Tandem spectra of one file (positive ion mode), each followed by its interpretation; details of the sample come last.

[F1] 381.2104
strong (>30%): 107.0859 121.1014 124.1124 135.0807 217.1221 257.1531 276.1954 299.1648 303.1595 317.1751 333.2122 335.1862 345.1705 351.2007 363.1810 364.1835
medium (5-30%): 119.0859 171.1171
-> Tentative composition C20H30NO6+. The selected precursor is its M+1 isotope peak. tR 6.6 min.

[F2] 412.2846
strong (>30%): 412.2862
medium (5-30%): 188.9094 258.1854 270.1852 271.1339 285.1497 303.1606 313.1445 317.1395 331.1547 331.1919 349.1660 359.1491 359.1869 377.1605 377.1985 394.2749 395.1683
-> Mass differences fit H2O to 394.2749. Formula: undetermined. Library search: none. tR 6.8 min.

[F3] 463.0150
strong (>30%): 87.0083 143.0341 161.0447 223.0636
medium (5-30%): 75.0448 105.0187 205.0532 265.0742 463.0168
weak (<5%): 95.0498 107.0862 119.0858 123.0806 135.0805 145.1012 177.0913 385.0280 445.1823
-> Candidate ion formulas, none certain: C11H17N2O14P2+ (88% of fragment height). The first would be C11H16N2O14P2 as [M+H]+. Under C11H17N2O14P2+: peaks explained: 161.0447 C6H9O5+, 143.0341 C6H7O4+, 135.0805 C9H11O+, 107.0862 C8H11+, 105.0187 C3H5O4+, 87.0083 C3H3O3+, 75.0448 C3H7O2+. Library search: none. tR 6.8 min.

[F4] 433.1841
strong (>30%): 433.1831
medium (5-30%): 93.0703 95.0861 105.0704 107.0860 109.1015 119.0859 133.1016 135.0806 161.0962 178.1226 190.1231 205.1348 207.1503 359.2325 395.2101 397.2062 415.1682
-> C21H30NaO8+; most likely C21H30O8 as [M+Na]+. No structure assigned. This ion alone may not settle the call. tR 6.9 min.
Fragment ions: m/z 433.1831 precursor | m/z 161.0962 C11H13O+ | m/z 135.0806 C9H11O+ | m/z 119.0859 C9H11+ | m/z 109.1015 C8H13+ | m/z 107.0860 C8H11+ | m/z 105.0704 C8H9+ | m/z 95.0861 C7H11+ | m/z 93.0703 C7H9+

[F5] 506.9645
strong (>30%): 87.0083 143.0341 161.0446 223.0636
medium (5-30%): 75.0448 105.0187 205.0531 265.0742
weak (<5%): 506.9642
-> Low-mass fragments fit 161.0446 C6H9O5+, 143.0341 C6H7O4+, 105.0187 C3H5O4+, 87.0083 C3H3O3+. Formula: undetermined. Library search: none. tR 7.0 min.

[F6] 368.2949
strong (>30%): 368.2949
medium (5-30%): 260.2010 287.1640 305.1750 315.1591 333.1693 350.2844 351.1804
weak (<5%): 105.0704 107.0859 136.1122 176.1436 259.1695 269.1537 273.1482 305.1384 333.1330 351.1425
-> Mass differences fit H2O to 350.2844. Low-mass fragments fit 136.1122 C9H14N+, 107.0859 C8H11+, 105.0704 C8H9+. Formula: undetermined. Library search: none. tR 7.0 min.

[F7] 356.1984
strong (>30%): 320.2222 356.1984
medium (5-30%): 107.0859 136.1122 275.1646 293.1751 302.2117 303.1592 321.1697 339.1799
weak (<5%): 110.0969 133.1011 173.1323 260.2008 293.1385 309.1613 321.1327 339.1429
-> Tentative composition C18H28NO6+. The selected precursor is its M+2 isotope peak. tR 7.1 min.

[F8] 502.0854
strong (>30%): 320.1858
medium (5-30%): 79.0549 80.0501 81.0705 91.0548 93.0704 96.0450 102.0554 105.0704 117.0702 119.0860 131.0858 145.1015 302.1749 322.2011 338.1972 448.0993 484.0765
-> Mass differences fit H2O to 484.0765. Low-mass fragments fit 131.0858 C10H11+, 119.0860 C9H11+, 117.0702 C9H9+, 105.0704 C8H9+, 102.0554 C4H8NO2+, 96.0450 C5H6NO+, 93.0704 C7H9+, 91.0548 C7H7+, 81.0705 C6H9+, 80.0501 C5H6N+, 79.0549 C6H7+. Formula: undetermined. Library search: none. tR 7.3 min.

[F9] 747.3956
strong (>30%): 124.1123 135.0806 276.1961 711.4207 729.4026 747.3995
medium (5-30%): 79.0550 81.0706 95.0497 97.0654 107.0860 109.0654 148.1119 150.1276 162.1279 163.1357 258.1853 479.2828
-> Mass differences fit HCl to 711.4207. Low-mass fragments fit 162.1279 C11H16N+, 150.1276 C10H16N+, 148.1119 C10H14N+, 135.0806 C9H11O+, 124.1123 C8H14N+, 109.0654 C7H9O+, 107.0860 C8H11+, 97.0654 C6H9O+, 95.0497 C6H7O+, 81.0706 C6H9+, 79.0550 C6H7+. Formula: undetermined. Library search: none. tR 7.3 min.

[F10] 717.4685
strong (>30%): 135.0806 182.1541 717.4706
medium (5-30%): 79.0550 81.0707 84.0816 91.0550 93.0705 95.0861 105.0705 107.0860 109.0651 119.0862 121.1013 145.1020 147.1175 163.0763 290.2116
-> Candidate ion formulas, none certain: C40H65N2O9+ (82% of fragment height). The first would be C40H64N2O9 as [M+H]+. Under C40H65N2O9+: fragment formulas: 290.2116 C18H28NO2+, 182.1541 C11H20NO+, 163.0763 C10H11O2+, 147.1175 C11H15+, 135.0806 C9H11O+, 121.1013 C9H13+, 119.0862 C9H11+, 109.0651 C7H9O+, 107.0860 C8H11+, 105.0705 C8H9+, 95.0861 C7H11+, 93.0705 C7H9+, 91.0550 C7H7+, 84.0816 C5H10N+, 81.0707 C6H9+, 79.0550 C6H7+. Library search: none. tR 7.3 min.

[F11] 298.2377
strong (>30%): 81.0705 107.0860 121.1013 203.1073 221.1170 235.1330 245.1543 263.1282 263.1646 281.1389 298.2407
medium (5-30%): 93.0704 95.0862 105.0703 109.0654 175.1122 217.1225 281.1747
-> Low-mass fragments fit 121.1013 C9H13+, 109.0654 C7H9O+, 107.0860 C8H11+, 95.0862 C7H11+, 93.0704 C7H9+, 81.0705 C6H9+. Formula: undetermined. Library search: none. tR 7.3 min.

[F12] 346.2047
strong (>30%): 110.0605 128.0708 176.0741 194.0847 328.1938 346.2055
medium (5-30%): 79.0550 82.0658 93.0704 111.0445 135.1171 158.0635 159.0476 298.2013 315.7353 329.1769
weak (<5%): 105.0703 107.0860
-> Tentative composition C17H32NO4S+. tR 7.4 min.
Fragment ions: m/z 346.2055 precursor | m/z 298.2013 C16H28NO4+ | m/z 194.0847 C7H16NO3S+ | m/z 176.0741 C7H14NO2S+ | m/z 159.0476 C7H11O2S+ | m/z 158.0635 C7H12NOS+ | m/z 135.1171 C10H15+ | m/z 128.0708 C6H10NO2+ | m/z 111.0445 C6H7O2+ | m/z 110.0605 C6H8NO+ | m/z 107.0860 C8H11+ | m/z 105.0703 C8H9+ | m/z 93.0704 C7H9+ | m/z 82.0658 C5H8N+ | m/z 79.0550 C6H7+

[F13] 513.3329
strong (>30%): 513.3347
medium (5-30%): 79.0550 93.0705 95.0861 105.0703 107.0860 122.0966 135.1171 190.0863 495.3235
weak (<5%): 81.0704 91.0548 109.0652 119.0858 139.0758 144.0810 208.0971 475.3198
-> Tentative composition C30H45N2O5+. tR 7.7 min.
Fragment ions: m/z 513.3347 precursor | m/z 495.3235 C30H43N2O4+ | m/z 208.0971 C11H14NO3+ | m/z 190.0863 C11H12NO2+ | m/z 144.0810 C10H10N+ | m/z 139.0758 C8H11O2+ | m/z 135.1171 C10H15+ | m/z 122.0966 C8H12N+ | m/z 119.0858 C9H11+ | m/z 109.0652 C7H9O+ | m/z 107.0860 C8H11+ | m/z 105.0703 C8H9+ | m/z 95.0861 C7H11+ | m/z 93.0705 C7H9+ | m/z 91.0548 C7H7+ | m/z 81.0704 C6H9+ | m/z 79.0550 C6H7+

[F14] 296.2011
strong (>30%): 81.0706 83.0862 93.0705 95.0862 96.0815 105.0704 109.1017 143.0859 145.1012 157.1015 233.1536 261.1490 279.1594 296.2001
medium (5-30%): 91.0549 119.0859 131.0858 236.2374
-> Composition C20H26NO+; not identified further. This ion alone may not settle the call. tR 7.7 min.
Fragment ions: m/z 296.2001 precursor | m/z 157.1015 C12H13+ | m/z 143.0859 C11H11+ | m/z 131.0858 C10H11+ | m/z 119.0859 C9H11+ | m/z 109.1017 C8H13+ | m/z 105.0704 C8H9+ | m/z 96.0815 C6H10N+ | m/z 95.0862 C7H11+ | m/z 93.0705 C7H9+ | m/z 91.0549 C7H7+ | m/z 83.0862 C6H11+ | m/z 81.0706 C6H9+

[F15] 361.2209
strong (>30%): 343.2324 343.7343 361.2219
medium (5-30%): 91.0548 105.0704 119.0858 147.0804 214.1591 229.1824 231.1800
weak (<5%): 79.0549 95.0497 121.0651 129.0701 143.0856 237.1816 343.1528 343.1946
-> Low-mass fragments fit 147.0804 C10H11O+, 119.0858 C9H11+, 105.0704 C8H9+, 91.0548 C7H7+. Formula: undetermined. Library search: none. tR 7.8 min.

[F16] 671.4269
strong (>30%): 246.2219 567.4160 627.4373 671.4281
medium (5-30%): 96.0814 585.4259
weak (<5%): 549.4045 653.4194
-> Mass differences fit CO2 to 627.4373. Candidate ion formulas, none certain: C38H59N2O8+ (89% of fragment height). The first would be C38H58N2O8 as [M+H]+. Under C38H59N2O8+: assigned ions: 627.4373 C37H59N2O6+, 567.4160 C35H55N2O4+, 246.2219 C17H28N+, 96.0814 C6H10N+. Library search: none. tR 7.8 min.

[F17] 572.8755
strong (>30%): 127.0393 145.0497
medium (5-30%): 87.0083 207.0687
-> Low-mass fragments fit 145.0497 C6H9O4+, 127.0393 C6H7O3+, 87.0083 C3H3O3+. Formula: undetermined. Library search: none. tR 7.9 min.

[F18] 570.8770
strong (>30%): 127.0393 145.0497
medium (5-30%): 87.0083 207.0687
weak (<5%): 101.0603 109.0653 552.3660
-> Low-mass fragments fit 145.0497 C6H9O4+, 127.0393 C6H7O3+, 87.0083 C3H3O3+. Formula: undetermined. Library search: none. tR 7.9 min.

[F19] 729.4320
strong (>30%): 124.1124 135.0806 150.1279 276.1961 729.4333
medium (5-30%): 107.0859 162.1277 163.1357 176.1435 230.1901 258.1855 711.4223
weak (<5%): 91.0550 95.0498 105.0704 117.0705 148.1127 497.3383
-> Tentative composition C40H61N2O10+. tR 7.9 min.
Fragment ions: m/z 729.4333 precursor | m/z 711.4223 C40H59N2O9+ | m/z 497.3383 C30H45N2O4+ | m/z 276.1961 C17H26NO2+ | m/z 258.1855 C17H24NO+ | m/z 230.1901 C16H24N+ | m/z 176.1435 C12H18N+ | m/z 163.1357 C11H17N+• | m/z 162.1277 C11H16N+ | m/z 150.1279 C10H16N+ | m/z 148.1127 C10H14N+ | m/z 135.0806 C9H11O+ | m/z 124.1124 C8H14N+ | m/z 117.0705 C9H9+ | m/z 107.0859 C8H11+ | m/z 105.0704 C8H9+ | m/z 95.0498 C6H7O+ | m/z 91.0550 C7H7+

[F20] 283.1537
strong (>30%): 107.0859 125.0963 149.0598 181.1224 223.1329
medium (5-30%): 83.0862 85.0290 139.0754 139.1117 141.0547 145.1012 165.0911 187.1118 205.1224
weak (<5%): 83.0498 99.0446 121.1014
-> C15H23O5+; most likely C15H22O5 as [M+H]+. No structure assigned. tR 7.9 min.
Fragment ions: m/z 223.1329 C13H19O3+ | m/z 205.1224 C13H17O2+ | m/z 187.1118 C13H15O+ | m/z 181.1224 C11H17O2+ | m/z 165.0911 C10H13O2+ | m/z 149.0598 C9H9O2+ | m/z 141.0547 C7H9O3+ | m/z 139.1117 C9H15O+ | m/z 139.0754 C8H11O2+ | m/z 125.0963 C8H13O+ | m/z 121.1014 C9H13+ | m/z 107.0859 C8H11+ | m/z 85.0290 C4H5O2+ | m/z 83.0862 C6H11+ | m/z 83.0498 C5H7O+

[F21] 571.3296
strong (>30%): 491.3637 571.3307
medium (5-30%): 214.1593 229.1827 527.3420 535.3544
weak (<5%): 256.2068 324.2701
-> Mass differences fit HCl to 535.3544, HPO3 to 491.3637. Formula: undetermined. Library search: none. tR 8.0 min.

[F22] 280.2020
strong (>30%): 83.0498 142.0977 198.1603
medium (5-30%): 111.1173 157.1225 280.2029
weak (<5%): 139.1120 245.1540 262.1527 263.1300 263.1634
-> C15H26N3O2+; most likely C15H25N3O2 as [M+H]+. No structure assigned. tR 8.0 min.
Fragment ions: m/z 280.2029 precursor | m/z 198.1603 C10H20N3O+ | m/z 157.1225 C9H17O2+ | m/z 142.0977 C6H12N3O+ | m/z 139.1120 C9H15O+ | m/z 111.1173 C8H15+ | m/z 83.0498 C5H7O+

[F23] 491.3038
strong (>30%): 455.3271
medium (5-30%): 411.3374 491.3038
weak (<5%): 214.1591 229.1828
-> Mass differences fit HCl to 455.3271, HPO3 to 411.3374. Formula: undetermined. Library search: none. tR 8.1 min.

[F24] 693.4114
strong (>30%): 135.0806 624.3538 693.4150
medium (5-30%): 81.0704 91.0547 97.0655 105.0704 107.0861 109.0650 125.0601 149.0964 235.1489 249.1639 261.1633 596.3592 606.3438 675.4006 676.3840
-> Candidate ion formulas, none certain: C40H57N2O8+ (96% of fragment height); C32H61N4O10S+ (100% of fragment height). The first would be C40H56N2O8 as [M+H]+. Under C40H57N2O8+: fragments: 676.3840 C40H54NO8+, 675.4006 C40H55N2O7+, 624.3538 C36H50NO8+, 606.3438 C36H48NO7+, 596.3592 C35H50NO7+, 249.1639 C19H21+, 235.1489 C18H19+, 149.0964 C10H13O+, 135.0806 C9H11O+, 125.0601 C7H9O2+, 109.0650 C7H9O+, 107.0861 C8H11+, 105.0704 C8H9+, 97.0655 C6H9O+, 91.0547 C7H7+, 81.0704 C6H9+. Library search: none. tR 8.1 min.

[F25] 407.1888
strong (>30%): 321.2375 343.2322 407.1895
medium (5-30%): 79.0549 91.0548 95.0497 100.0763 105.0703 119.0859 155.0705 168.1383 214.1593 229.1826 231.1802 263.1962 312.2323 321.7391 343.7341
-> Low-mass fragments fit 168.1383 C10H18NO+, 155.0705 C8H11O3+, 119.0859 C9H11+, 105.0703 C8H9+, 100.0763 C5H10NO+, 95.0497 C6H7O+, 91.0548 C7H7+, 79.0549 C6H7+. Formula: undetermined. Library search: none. tR 8.2 min.

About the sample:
Source given for the study: environmental samples
MS platform: Q Exactive
Preparation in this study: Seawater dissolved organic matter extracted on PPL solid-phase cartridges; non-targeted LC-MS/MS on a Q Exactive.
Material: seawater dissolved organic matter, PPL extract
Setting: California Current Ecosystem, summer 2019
Extract: PPL solid-phase extraction
Title: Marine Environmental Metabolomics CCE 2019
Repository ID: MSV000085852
